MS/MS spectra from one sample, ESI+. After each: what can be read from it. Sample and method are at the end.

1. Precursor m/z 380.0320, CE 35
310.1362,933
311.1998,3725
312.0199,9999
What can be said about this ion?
Likely inorganic or metal-containing ion. This scan alone may not settle the call. RT 35.2 min.

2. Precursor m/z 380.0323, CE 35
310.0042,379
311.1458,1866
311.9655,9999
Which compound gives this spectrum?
Likely inorganic or metal-containing ion. This scan alone may not settle the call. RT 35.2 min.

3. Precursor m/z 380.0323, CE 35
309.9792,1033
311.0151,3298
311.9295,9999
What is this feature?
Likely inorganic or metal-containing ion. RT 35.2 min.

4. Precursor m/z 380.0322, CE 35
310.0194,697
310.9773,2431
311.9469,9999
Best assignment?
Likely inorganic or metal-containing ion. This scan alone may not settle the call. RT 35.2 min.

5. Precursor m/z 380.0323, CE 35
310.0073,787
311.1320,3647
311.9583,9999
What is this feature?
Likely inorganic or metal-containing ion. This scan alone may not settle the call. RT 35.3 min.

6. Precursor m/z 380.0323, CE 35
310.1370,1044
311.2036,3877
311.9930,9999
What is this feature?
Likely inorganic or metal-containing ion. This scan alone may not settle the call. RT 35.3 min.

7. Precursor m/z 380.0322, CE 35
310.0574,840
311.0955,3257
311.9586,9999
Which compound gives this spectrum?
Likely inorganic or metal-containing ion. This scan alone may not settle the call. RT 35.3 min.

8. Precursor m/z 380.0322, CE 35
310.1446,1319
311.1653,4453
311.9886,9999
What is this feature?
Likely inorganic or metal-containing ion. This scan alone may not settle the call. RT 35.4 min.

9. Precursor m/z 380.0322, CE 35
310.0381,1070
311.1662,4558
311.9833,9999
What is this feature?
Likely inorganic or metal-containing ion. This scan alone may not settle the call. RT 35.4 min.

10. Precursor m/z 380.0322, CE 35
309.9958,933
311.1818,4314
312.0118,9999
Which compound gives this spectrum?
Likely inorganic or metal-containing ion. This scan alone may not settle the call. RT 35.4 min.

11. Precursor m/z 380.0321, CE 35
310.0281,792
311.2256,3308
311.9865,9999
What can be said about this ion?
Likely inorganic or metal-containing ion. This scan alone may not settle the call. RT 35.4 min.

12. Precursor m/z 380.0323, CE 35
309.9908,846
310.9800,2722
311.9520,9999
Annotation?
Likely inorganic or metal-containing ion. This scan alone may not settle the call. RT 35.5 min.

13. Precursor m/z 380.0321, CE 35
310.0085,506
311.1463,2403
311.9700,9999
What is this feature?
Likely inorganic or metal-containing ion. This scan alone may not settle the call. RT 35.6 min.

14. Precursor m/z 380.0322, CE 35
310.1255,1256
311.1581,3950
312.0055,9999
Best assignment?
Likely inorganic or metal-containing ion. This scan alone may not settle the call. RT 35.6 min.

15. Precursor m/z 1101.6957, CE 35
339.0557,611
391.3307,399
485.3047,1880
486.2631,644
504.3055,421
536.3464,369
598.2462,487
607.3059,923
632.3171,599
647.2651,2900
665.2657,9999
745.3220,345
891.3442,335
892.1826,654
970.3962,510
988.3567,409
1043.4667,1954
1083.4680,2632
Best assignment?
[M+H]+ of C60H92N8O11; a weak lead is Aureobasidin A, CCC(C)C1NC(=O)C2CCCN2C(=O)C(Cc2ccccc2)N(C)C(=O)C(Cc2ccccc2)NC(=O)C(C(C)C)N(C)C(=O)C(C(C)CC)OC(=O)C(C(C)(C)O)N(C)C(=O)C(CC(C)C)NC(=O)C(C(C)C)N(C)C1=O or something close to it. RT 35.6 min.
Possible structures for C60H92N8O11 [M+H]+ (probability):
Aureobasidin A, CCC(C)C1NC(=O)C2CCCN2C(=O)C(Cc2ccccc2)N(C)C(=O)C(Cc2ccccc2)NC(=O)C(C(C)C)N(C)C(=O)C(C(C)CC)OC(=O)C(C(C)(C)O)N(C)C(=O)C(CC(C)C)NC(=O)C(C(C)C)N(C)C1=O (56%)
something else (44%)

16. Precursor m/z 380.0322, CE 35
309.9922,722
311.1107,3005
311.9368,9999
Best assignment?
Likely inorganic or metal-containing ion. This scan alone may not settle the call. RT 35.7 min.

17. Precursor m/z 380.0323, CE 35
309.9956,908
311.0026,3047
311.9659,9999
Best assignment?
Likely inorganic or metal-containing ion. This scan alone may not settle the call. RT 35.7 min.

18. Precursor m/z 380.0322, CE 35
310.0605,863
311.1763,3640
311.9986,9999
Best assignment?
Likely inorganic or metal-containing ion. This scan alone may not settle the call. RT 35.7 min.

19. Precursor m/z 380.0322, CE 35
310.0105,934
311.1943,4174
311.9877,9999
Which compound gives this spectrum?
Likely inorganic or metal-containing ion. This scan alone may not settle the call. RT 35.7 min.

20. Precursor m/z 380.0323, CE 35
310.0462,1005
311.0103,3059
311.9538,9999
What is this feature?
Likely inorganic or metal-containing ion. This scan alone may not settle the call. RT 35.8 min.

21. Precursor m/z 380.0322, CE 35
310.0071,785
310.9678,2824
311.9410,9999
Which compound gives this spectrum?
Likely inorganic or metal-containing ion. RT 35.8 min.

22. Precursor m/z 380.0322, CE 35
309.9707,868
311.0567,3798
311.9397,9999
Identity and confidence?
Likely inorganic or metal-containing ion. This scan alone may not settle the call. RT 35.8 min.

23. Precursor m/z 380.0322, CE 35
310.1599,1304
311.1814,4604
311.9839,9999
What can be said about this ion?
Likely inorganic or metal-containing ion. This scan alone may not settle the call. RT 35.9 min.

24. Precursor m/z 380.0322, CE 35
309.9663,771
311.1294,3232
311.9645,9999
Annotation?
Likely inorganic or metal-containing ion. This scan alone may not settle the call. RT 35.9 min.

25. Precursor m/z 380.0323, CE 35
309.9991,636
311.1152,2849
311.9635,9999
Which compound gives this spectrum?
Likely inorganic or metal-containing ion. This scan alone may not settle the call. RT 35.9 min.

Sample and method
Species named by the depositors: Spinacia oleracea
Instrument: LTQ-FT (Thermo Fisher Scientific)
Sample: organism: Spinacia oleracea; treatment: UV cut film; tissue: leaf
